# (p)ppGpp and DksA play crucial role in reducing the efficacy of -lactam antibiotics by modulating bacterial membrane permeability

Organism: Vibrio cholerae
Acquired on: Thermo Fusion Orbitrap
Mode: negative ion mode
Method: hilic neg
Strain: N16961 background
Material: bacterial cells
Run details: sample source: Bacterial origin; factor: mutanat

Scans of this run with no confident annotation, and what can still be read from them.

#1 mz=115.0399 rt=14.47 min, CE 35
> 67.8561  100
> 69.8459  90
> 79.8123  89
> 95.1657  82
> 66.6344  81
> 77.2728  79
Ion formula C5H7O3-; adduct and structure open. A better scan would help confirm this. Much of the strong signal is not assigned to this ion. The spectrum may be mixed.

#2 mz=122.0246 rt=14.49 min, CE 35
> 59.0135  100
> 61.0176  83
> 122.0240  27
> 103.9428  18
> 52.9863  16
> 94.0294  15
Ion formula C6H4NO2-; adduct and structure open. A better scan would help confirm this.

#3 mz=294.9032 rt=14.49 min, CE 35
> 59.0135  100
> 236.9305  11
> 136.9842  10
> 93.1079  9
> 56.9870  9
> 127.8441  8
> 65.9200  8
Likely salt cluster ion: C4H6O8ClK2-. A better scan would help confirm this. Confidence 0.93.
